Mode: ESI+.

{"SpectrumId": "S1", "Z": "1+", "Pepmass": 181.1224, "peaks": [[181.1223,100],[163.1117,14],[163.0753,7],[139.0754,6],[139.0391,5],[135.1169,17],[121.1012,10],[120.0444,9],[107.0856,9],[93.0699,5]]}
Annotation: [M+H]+ of C11H16O2, probably Dihydroactinidiolide, CC1(C)CCCC2(C)OC(=O)C=C12. (p = 0.78). Elutes at 4.6 min.
Structure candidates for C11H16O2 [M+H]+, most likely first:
- Dihydroactinidiolide, CC1(C)CCCC2(C)OC(=O)C=C12 (0.78)
- something else (0.22)
Assigned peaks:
- 93.0699 C7H9+ (C4H8O2 lost)
- 107.0856 C8H11+ (C3H6O2 lost)
- 135.1169 C10H15+ (CH2O2 lost)
- 139.0754 C8H11O2+ (C3H6 lost)
- 163.1117 C11H15O+ (H2O lost)
- 181.1223 precursor

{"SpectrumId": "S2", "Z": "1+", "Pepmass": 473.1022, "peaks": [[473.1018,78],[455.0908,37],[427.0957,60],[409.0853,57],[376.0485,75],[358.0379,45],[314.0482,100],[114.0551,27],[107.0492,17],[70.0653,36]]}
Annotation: Ion C22H21N2O8S+, likely [M+H]+ of C22H20N2O8S; structure open. (p = 0.80). Elutes at 4.7 min.
Assigned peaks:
- 70.0653 C4H8N+
- 107.0492 C7H7O+
- 114.0551 C5H8NO2+
- 314.0482 C16H12NO4S+ (C6H9NO4 lost)
- 358.0379 C17H12NO6S+ (C5H9NO2 lost)
- 376.0485 C17H14NO7S+ (C5H7NO lost)
- 409.0853 C21H17N2O5S+ (CH2O2 + H2O lost)
- 427.0957 C21H19N2O6S+ (CH2O2 lost)
- 455.0908 C22H19N2O7S+ (H2O lost)
- 473.1018 precursor

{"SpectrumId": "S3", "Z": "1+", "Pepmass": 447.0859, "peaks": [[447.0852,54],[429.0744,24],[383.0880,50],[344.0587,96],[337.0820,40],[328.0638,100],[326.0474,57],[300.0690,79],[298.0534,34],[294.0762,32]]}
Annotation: Ion C20H19N2O8S+, likely [M+H]+ of C20H18N2O8S; structure open. (p = 0.81). Elutes at 4.7 min.
Assigned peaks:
- 294.0762 C17H12NO4+ (C3H7NO4S lost)
- 298.0534 C16H12NO3S+ (C4H7NO5 lost)
- 300.0690 C16H14NO3S+ (C4H5NO5 lost)
- 326.0474 C17H12NO4S+ (C3H7NO4 lost)
- 328.0638 C17H14NO4S+ (C3H5NO4 lost)
- 337.0820 C18H13N2O5+ (C2H6O3S lost)
- 344.0587 C17H14NO5S+ (C3H5NO3 lost)
- 383.0880 C19H15N2O7+ (CH4OS lost)
- 429.0744 C20H17N2O7S+ (H2O lost)
- 447.0852 precursor

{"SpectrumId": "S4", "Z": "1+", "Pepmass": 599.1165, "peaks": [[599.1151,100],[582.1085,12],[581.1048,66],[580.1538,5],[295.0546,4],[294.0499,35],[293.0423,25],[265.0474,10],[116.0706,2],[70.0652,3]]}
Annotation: Ion C30H24NaO12+, likely [M+Na]+ of C30H24O12; structure open. (p = 0.86). Elutes at 4.7 min.
Assigned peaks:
- 265.0474 C14H10NaO4+
- 293.0423 C15H10NaO5+
- 294.0499 C15H11NaO5+•
- 581.1048 C30H22NaO11+ (H2O lost)
- 599.1151 precursor

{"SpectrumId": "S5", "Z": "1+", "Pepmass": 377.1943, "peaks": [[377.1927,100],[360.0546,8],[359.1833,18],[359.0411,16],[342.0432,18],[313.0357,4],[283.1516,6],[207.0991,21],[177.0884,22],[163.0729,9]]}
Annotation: Mass differences fit H2O to 359.1833. Candidate ion formulas, none certain: C19H30NaO6+ (68% of fragment height). Elutes at 4.7 min.

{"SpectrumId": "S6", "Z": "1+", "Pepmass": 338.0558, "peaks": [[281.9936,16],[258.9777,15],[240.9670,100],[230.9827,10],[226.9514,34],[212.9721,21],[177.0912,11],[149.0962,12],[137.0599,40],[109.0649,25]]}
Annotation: Likely inorganic or metal-containing ion. (p = 0.80). Elutes at 4.7 min.

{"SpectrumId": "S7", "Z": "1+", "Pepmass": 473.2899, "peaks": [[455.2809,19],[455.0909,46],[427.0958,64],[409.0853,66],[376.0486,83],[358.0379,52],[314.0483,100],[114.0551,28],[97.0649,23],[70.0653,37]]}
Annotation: By mass alone: 114.0551 C5H8NO2+, 97.0649 C6H9O+, 70.0653 C4H8N+. Elutes at 4.7 min.

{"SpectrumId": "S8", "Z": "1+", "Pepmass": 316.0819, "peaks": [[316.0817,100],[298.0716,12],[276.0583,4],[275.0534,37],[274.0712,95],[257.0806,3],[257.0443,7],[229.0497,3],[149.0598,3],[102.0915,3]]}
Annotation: Best ion formula, uncertain: C16H14NO6+. (p = 0.66). Elutes at 4.7 min.
Assigned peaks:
- 257.0443 C14H9O5+ (C2H5NO lost)
- 274.0712 C14H12NO5+ (C2H2O lost)
- 298.0716 C16H12NO5+ (H2O lost)
- 316.0817 precursor

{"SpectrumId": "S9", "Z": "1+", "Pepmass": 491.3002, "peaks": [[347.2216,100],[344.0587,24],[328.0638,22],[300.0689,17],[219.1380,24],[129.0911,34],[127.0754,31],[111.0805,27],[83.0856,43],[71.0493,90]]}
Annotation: Best ion formula, uncertain: C28H43O7+. (p = 0.81). Elutes at 4.8 min.
Assigned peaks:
- 71.0493 C4H7O+
- 83.0856 C6H11+
- 111.0805 C7H11O+
- 127.0754 C7H11O2+
- 129.0911 C7H13O2+
- 219.1380 C14H19O2+
- 347.2216 C21H31O4+ (C7H12O3 lost)

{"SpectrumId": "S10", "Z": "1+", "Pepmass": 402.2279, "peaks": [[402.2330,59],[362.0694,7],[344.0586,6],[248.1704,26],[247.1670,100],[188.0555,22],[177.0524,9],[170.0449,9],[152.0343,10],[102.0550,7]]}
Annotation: Ion C23H32NO5+, likely [M+H]+ of C23H31NO5; structure open. Elutes at 4.8 min.

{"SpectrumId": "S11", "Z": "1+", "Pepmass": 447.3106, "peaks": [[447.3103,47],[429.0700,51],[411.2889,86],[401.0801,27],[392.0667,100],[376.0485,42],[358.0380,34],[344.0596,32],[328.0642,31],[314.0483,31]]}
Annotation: Ion formula C27H43O5+; adduct and structure open. This scan alone may not settle the call. Some main peaks are unassigned, so the spectrum may be mixed. Elutes at 4.8 min.

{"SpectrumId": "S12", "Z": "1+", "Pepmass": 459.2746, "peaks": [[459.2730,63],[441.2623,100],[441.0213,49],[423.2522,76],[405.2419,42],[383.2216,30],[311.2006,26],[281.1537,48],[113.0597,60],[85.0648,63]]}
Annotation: Ion C27H39O6+, likely [M+H]+ of C27H38O6; structure open. (p = 0.71). Elutes at 4.8 min.
Assigned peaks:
- 85.0648 C5H9O+
- 113.0597 C6H9O2+
- 281.1537 C19H21O2+ (C8H18O4 lost)
- 311.2006 C21H27O2+ (C6H12O4 lost)
- 383.2216 C24H31O4+ (C3H8O2 lost)
- 405.2419 C27H33O3+ (3 H2O lost)
- 423.2522 C27H35O4+ (2 H2O lost)
- 459.2730 precursor

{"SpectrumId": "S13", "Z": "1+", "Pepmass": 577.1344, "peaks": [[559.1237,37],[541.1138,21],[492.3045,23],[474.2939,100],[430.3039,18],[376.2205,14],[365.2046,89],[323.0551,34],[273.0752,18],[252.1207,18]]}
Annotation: Ion C30H25O12+, likely [M+H]+ of C30H24O12; structure open. Some main peaks are unassigned, so the spectrum may be mixed. Elutes at 4.8 min.

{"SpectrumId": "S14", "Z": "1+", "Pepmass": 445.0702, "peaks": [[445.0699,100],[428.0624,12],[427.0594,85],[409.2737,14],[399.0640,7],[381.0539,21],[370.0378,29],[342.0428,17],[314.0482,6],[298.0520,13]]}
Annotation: Best ion formula, uncertain: C20H17N2O8S+. (p = 0.59). Elutes at 4.8 min.
Assigned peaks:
- 314.0482 C16H12NO4S+ (C4H5NO4 lost)
- 342.0428 C17H12NO5S+ (C3H5NO3 lost)
- 370.0378 C18H12NO6S+ (C2H5NO2 lost)
- 381.0539 C19H13N2O5S+ (CH2O2 + H2O lost)
- 399.0640 C19H15N2O6S+ (CH2O2 lost)
- 427.0594 C20H15N2O7S+ (H2O lost)
- 445.0699 precursor

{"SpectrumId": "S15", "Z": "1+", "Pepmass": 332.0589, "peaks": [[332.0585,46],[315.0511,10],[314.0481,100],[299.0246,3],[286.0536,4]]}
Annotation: Best ion formula, uncertain: C16H14NO5S+. (p = 0.51). Elutes at 4.8 min.
Structure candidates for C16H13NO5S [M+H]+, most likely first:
- Altenusinoide B, COc1cc(O)c(C(=O)O)c(-c2cc(O)c3ncsc3c2C)c1 (0.17)
- Altenusinoide A, COc1cc(O)c(C(=O)O)c(-c2c(C)cc(O)c3ncsc23)c1 (0.10)
- something else (0.73)
Assigned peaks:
- 286.0536 C15H12NO3S+ (CH2O2 lost)
- 314.0481 C16H12NO4S+ (H2O lost)
- 332.0585 precursor

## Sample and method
Organism: Alternaria
Instrument: Q Exactive
Study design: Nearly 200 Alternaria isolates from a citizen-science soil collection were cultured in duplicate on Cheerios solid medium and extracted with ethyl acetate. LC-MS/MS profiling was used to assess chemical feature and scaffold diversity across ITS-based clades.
Run details: time: 3 weeks; method: C18 reverse phase, positive ESI, Q Exactive; material: fungal culture extract; extract: ethyl acetate
Data set: Chemical and Genetic Fungal Diversity
Accession: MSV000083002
